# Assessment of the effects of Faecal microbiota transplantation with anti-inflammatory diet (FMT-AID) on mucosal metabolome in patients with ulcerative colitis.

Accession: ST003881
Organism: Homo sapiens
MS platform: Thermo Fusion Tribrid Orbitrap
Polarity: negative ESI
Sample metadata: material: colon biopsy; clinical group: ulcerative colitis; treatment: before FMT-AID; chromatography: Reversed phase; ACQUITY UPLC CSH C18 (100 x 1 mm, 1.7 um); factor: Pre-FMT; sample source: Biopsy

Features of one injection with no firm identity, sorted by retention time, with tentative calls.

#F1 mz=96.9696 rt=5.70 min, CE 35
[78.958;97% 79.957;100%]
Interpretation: The ion is H2O4P-. May be an in-source fragment. The spectrum may be mixed.

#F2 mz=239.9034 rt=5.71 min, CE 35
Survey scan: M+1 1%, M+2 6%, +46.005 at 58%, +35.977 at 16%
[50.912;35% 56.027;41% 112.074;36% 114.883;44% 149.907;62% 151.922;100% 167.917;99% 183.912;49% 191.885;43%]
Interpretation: Reads as inorganic or metal-containing ion.

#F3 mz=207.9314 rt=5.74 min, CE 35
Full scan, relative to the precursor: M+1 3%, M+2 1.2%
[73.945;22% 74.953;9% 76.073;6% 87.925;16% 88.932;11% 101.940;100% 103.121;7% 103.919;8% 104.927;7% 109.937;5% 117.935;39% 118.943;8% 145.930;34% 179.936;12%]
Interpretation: Reads as inorganic or metal-containing ion.

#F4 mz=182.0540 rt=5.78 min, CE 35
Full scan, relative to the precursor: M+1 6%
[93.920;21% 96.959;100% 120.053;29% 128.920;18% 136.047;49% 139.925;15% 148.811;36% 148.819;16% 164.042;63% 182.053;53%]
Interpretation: Tentative composition C9H9O4-. What was isolated is the M+1 isotope of that ion.

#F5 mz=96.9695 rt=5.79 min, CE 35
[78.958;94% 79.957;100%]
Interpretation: The ion is H2O4P-. May be an in-source fragment. The spectrum may be mixed.

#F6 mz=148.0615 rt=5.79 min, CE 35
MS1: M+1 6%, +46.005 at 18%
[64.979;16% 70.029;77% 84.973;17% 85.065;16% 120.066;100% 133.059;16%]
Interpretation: Tentative composition C5H10NO4-.
Assigned peaks: 120.066: C4H10NO3- (CO lost) | 70.029: C3H4NO- (C2H6O3 lost)

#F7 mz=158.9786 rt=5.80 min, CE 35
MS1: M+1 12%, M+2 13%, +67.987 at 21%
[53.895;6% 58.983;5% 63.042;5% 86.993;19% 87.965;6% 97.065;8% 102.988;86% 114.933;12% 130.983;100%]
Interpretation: Probably not a sample metabolite as such: magnesium adduct ion, MgC3H3O6-.

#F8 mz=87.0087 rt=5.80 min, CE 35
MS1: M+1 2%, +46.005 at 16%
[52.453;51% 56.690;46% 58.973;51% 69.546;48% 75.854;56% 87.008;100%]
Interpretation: Tentative composition C3H3O3-. May be an in-source fragment. Some main peaks are unassigned, so the spectrum may be mixed.

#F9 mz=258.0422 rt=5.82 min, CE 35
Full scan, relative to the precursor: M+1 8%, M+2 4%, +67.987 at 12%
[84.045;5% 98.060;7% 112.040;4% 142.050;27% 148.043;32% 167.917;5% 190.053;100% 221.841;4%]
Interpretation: Likely N-acetyl-dl-methionine, CSCCC(NC(C)=O)C(=O)O (C7H13NO3S, [M-H+HCOONa]-). Likely class: Carboxylic acids and derivatives. This ion alone may not settle the call.
Assigned peaks: 190.053: C7H12NO3S- (CHNaO2 lost) | 148.043: C5H10NO2S- | 142.050: C6H8NO3- | 98.060: C5H8NO- | 84.045: C4H6NO-

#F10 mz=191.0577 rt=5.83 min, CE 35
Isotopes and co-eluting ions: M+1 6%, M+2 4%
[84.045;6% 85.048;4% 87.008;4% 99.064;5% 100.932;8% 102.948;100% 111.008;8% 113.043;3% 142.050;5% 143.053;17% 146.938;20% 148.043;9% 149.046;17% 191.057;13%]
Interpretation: Tentative composition C7H12NO3S-. What was isolated is the M+1 isotope of that ion.

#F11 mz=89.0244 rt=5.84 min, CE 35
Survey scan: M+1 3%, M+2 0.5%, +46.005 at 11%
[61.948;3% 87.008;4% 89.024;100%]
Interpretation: The ion is C3H5O3-. A better scan would help confirm this.

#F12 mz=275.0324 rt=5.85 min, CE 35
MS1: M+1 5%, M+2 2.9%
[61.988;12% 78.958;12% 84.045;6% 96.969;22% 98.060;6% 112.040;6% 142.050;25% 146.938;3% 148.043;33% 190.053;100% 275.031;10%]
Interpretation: No confident formula. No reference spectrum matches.

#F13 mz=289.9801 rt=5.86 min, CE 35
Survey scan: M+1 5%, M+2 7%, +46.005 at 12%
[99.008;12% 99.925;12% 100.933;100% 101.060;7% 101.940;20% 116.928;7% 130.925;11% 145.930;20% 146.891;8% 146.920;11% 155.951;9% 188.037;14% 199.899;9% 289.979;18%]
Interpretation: Reads as inorganic or metal-containing ion.

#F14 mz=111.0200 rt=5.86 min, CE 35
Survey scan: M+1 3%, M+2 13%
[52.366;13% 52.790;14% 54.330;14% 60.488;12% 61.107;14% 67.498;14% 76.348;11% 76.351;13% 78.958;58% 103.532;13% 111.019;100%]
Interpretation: Tentative composition C4H3N2O2-. A better scan would help confirm this. Some main peaks are unassigned, so the spectrum may be mixed.

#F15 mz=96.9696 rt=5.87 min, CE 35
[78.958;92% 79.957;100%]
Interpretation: The ion is H2O4P-. May be an in-source fragment. The spectrum may be mixed.
